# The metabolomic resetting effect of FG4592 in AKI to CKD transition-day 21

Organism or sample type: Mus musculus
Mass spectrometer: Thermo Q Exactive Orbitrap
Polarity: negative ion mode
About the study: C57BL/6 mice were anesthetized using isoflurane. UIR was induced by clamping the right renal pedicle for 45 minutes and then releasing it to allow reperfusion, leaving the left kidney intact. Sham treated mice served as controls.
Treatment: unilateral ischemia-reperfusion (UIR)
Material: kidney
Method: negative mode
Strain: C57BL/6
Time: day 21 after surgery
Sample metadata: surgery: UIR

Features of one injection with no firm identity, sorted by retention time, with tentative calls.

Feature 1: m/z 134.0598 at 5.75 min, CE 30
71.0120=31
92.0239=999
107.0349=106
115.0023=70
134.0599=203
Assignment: Ion formula probably C8H8NO-. The spectrum may be mixed.

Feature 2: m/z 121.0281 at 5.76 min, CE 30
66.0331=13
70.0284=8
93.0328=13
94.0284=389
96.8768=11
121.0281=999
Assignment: Ion formula probably C7H5O2-. This scan alone may not settle the call.

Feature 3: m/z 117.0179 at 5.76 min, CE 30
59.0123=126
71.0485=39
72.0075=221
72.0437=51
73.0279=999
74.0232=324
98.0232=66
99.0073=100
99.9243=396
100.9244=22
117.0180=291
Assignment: Mass differences fit CO2 to 73.0279. Low-mass fragments fit 73.0279 C3H5O2-, 72.0075 C2H2NO2-, 59.0123 C2H3O2-. Formula: undetermined. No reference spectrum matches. The spectrum may be mixed.

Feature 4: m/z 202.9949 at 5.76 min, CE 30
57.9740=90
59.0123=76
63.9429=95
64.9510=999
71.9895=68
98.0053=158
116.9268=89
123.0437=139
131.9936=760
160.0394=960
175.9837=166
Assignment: Mass differences fit HCN to 175.9837. Low-mass fragments fit 59.0123 C2H3O2-. Formula: undetermined. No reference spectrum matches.

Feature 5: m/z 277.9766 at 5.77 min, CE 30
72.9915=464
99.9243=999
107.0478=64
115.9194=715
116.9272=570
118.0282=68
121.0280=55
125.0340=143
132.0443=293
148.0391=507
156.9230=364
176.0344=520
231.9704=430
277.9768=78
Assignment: Mass differences fit CH2O2 to 231.9704. Low-mass fragments fit 72.9915 C2HO3-. Formula: undetermined. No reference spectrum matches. The spectrum may be mixed.

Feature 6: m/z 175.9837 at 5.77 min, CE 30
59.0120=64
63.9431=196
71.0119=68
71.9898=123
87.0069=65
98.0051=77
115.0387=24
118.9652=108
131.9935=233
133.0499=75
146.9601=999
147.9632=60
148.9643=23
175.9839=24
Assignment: Mass differences fit CO2 to 131.9935. Low-mass fragments fit 87.0069 C3H3O3-, 71.0119 C3H3O2-, 59.0120 C2H3O2-. Formula: undetermined. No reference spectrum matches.

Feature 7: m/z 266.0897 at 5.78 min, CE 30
134.0460=999 (C5H4N5- (loss of C5H8O4))
135.0502=32
151.0250=33
164.0707=21
266.0898=49 (precursor)
Assignment: Ion formula probably C10H12N5O4-. Another ion of the same compound would help confirm this. Confidence 0.59.

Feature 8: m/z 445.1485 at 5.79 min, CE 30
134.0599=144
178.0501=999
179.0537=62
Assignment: Formula candidates: C18H25N2O11- 0.18. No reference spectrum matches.

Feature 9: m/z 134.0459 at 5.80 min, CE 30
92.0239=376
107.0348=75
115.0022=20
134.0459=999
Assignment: Mass differences fit HCN to 107.0348. Formula: undetermined. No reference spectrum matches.

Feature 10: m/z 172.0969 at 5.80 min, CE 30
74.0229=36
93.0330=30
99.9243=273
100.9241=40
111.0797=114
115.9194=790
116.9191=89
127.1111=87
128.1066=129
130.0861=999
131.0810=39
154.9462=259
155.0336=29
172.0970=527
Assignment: C8H14NO3-; most likely C8H15NO3 as [M-H]-. No structure assigned.

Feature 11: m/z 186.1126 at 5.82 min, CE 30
99.9243=125
115.0749=24
116.9268=92
125.0958=999 (C8H13O- (loss of CH3NO2))
141.0904=67 (C8H13O2- (loss of CH3NO))
142.0861=152 (C7H12NO2- (loss of C2H4O))
156.9586=38
169.0858=29
186.1128=927 (precursor)
Assignment: Tentatively 9-amino-9-oxononanoic acid, NC(=O)CCCCCCCC(=O)O (C9H17NO3, [M-H]-). Confidence 0.57.
Candidates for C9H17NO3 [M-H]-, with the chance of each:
  0.57 9-amino-9-oxononanoic acid, NC(=O)CCCCCCCC(=O)O
  0.04 8-amino-2-methyl-8-oxooctanoic acid, CC(CCCCCC(N)=O)C(=O)O
  0.39 other

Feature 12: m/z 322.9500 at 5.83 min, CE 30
59.0123=114 (C2H3O2-)
71.0120=62 (C3H3O2-)
75.0072=104 (C2H3O3-)
85.0279=375 (C4H5O2-)
87.0069=21
95.0124=129 (C5H3O2-)
99.0073=136 (C4H3O3-)
103.0019=70 (C3H3O4-)
110.9395=481 (C2HCl2O-)
113.0230=999 (C5H5O3-)
117.0177=64 (C4H5O4-)
129.0181=33
175.0240=127 (C6H7O6- (loss of C2H3Cl3O))
286.9729=21
Assignment: Tentatively Urochloralic acid, O=C(O)C1OC(OCC(Cl)(Cl)Cl)C(O)C(O)C1O or a related isomer (C8H11Cl3O7, [M-H]-). Class: Organooxygen compounds. Confidence 0.51.
Candidates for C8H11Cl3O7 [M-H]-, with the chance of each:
  0.33 Urochloralic acid, O=C(O)C1OC(OCC(Cl)(Cl)Cl)C(O)C(O)C1O
  0.12 O=C(O)C1OC(OC(Cl)(Cl)CCl)C(O)C(O)C1O
  0.05 O=C(O)C1OC(OC(Cl)C(Cl)Cl)C(O)C(O)C1O (in silico)
  0.50 other

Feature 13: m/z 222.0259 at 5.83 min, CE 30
92.9824=999 (C2H5S2- (loss of C5H7NO3))
148.0061=34
Assignment: C7H12NO3S2-; most likely C7H13NO3S2 as [M-H]-. No structure assigned. Class: Carboxylic acids and derivatives. This scan alone may not settle the call. Confidence 0.92.
Candidates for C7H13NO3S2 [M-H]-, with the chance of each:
  0.42 2-acetamido-3-(methylsulfanylmethylsulfanyl)propanoic acid, CSCSCC(NC(C)=O)C(=O)O
  0.58 other

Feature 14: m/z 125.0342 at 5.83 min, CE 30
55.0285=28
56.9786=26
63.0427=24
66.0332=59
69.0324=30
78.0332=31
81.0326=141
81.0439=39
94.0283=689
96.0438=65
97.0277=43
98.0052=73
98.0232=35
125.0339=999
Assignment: C5H5N2O2-; most likely C5H6N2O2 as [M-H]-. No structure assigned.

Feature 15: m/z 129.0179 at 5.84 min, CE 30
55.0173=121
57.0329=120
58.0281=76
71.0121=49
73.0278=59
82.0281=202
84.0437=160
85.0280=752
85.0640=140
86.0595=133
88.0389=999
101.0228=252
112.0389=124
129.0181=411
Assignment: Ion formula C5H5O4-; adduct and structure open. The spectrum may be mixed.
